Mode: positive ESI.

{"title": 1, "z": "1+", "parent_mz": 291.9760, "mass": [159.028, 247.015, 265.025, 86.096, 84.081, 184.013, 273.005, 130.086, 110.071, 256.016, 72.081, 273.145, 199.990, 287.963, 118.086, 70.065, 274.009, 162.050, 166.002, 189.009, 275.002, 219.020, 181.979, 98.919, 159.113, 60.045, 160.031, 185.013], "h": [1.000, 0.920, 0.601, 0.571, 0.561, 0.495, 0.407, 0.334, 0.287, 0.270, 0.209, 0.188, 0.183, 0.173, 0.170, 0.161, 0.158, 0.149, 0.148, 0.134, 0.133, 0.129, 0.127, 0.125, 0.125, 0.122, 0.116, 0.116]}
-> By mass alone: 86.096 C5H12N+, 84.081 C5H10N+, 72.081 C4H10N+, 70.065 C4H8N+, 60.045 C2H6NO+. Possible markers: 86.096 (leucine or isoleucine immonium), 84.081 (lysine or pipecolate immonium), 70.065 (proline immonium). It comes off at 0.3 min.

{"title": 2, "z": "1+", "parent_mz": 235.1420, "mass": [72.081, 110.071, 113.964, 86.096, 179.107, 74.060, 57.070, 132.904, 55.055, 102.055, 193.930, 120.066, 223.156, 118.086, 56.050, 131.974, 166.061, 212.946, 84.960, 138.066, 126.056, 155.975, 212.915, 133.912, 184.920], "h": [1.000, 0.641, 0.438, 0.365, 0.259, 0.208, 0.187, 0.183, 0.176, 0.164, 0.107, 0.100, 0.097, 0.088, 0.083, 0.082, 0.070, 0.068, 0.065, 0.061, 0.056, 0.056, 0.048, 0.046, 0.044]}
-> By mass alone: 126.056 C6H8NO2+, 120.066 C4H10NO3+, 118.086 C5H12NO2+, 102.055 C4H8NO2+, 86.096 C5H12N+, 74.060 C3H8NO+, 72.081 C4H10N+, 57.070 C4H9+, 56.050 C3H6N+, 55.055 C4H7+. Possible markers: 86.096 (leucine or isoleucine immonium). It comes off at 0.7 min.

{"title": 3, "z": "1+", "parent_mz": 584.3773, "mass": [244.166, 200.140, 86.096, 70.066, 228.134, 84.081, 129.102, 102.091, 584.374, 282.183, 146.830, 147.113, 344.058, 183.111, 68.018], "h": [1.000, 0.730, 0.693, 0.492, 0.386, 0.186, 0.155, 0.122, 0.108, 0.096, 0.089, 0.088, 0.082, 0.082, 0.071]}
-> By mass alone: 147.113 C6H15N2O2+, 86.096 C5H12N+, 84.081 C5H10N+, 70.066 C4H8N+. Possible markers: 86.096 (leucine or isoleucine immonium), 84.081 (lysine or pipecolate immonium), 70.066 (proline immonium). It comes off at 2.4 min.

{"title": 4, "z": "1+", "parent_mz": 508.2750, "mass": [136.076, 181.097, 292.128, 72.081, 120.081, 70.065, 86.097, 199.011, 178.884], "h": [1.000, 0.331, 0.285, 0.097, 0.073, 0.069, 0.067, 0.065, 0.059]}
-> C22H39N5NaO7+; most likely C22H39N5O7 as [M+Na]+. No structure assigned. This ion alone may not settle the call. Estimated probability 0.74. It comes off at 2.5 min.
Peaks: 70.065 C4H8N+; 72.081 C4H10N+; 86.097 C5H12N+; 120.081 C8H10N+; 136.076 C8H10NO+; 181.097 C9H13N2O2+; 292.128 C14H21NaO5+•

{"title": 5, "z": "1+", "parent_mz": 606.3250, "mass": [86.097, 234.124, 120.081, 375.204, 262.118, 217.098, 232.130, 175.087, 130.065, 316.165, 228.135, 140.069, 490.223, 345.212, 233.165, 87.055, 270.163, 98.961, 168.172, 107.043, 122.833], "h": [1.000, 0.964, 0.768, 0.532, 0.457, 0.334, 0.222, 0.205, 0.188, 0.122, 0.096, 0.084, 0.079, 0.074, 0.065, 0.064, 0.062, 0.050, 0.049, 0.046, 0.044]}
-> Ion formula probably C28H44N7O8+. Estimated probability 0.76. It comes off at 3.3 min.
Peaks: 86.097 C5H12N+; 87.055 C3H7N2O+; 120.081 C8H10N+; 130.065 C9H8N+; 175.087 C10H11N2O+; 217.098 C12H13N2O2+; 228.135 C10H18N3O3+; 233.165 C14H21N2O+; 234.124 C12H16N3O2+; 262.118 C13H16N3O3+; 316.165 C17H22N3O3+; 345.212 C15H29N4O5+; 375.204 C19H27N4O4+

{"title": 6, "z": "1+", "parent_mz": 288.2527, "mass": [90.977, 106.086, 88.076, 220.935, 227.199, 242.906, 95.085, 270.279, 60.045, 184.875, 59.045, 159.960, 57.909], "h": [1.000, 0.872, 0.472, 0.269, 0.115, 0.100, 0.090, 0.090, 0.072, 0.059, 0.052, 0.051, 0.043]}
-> Lauryl diethanolamide, CCCCCCCCCCCC(=O)N(CCO)CCO or a close isomer (C16H33NO3, [M+H]+). It comes off at 5.6 min.

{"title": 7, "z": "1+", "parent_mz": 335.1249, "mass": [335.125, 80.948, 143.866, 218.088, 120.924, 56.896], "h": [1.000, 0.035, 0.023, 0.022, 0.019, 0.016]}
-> Ion formula C19H20NaO4+; adduct and structure open. This ion alone may not settle the call. It comes off at 6.6 min.

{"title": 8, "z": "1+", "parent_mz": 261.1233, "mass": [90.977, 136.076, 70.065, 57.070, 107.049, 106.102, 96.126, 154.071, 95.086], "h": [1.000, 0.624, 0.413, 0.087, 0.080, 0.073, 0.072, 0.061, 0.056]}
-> By mass alone: 136.076 C8H10NO+, 107.049 C7H7O+, 70.065 C4H8N+, 57.070 C4H9+. Possible markers: 136.076 (tyrosine immonium), 70.065 (proline immonium). It comes off at 6.8 min.

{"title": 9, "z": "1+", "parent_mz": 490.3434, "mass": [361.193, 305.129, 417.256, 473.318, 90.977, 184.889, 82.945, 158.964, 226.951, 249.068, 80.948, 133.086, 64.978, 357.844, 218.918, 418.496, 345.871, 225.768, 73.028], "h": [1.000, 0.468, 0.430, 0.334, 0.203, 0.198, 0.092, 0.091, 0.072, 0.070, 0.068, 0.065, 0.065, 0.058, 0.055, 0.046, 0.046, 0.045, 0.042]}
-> Ion formula probably C29H49NO3P+. Class: Benzene and substituted derivatives. Estimated probability 0.78. It comes off at 8.9 min.
Peaks: 249.068 C13H14O3P+; 361.193 C21H30O3P+; 417.256 C25H38O3P+ (C4H11N lost); 473.318 C29H46O3P+ (NH3 lost)
Candidates for C29H45O3P [M+NH4]+, with the chance of each: bis(2,4-ditert-butylphenyl) methyl phosphite, COP(Oc1ccc(C(C)(C)C)cc1C(C)(C)C)Oc1ccc(C(C)(C)C)cc1C(C)(C)C: 0.30; CC(C)(C)c1ccc(OP(C)(=O)Oc2ccc(C(C)(C)C)cc2C(C)(C)C)c(C(C)(C)C)c1: 0.11; not listed: 0.59

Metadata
Sample origin: Mus musculus
Mass spectrometer: Q Exactive
Preparation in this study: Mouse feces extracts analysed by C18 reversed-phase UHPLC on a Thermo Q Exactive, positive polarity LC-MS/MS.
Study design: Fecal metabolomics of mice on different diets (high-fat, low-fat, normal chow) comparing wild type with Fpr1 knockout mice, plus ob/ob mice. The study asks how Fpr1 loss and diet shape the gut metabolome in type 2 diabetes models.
Sample: medium: high-fat diet; genotype: Fpr1 knockout; material: feces
Study: SEED - Fpr1
Repository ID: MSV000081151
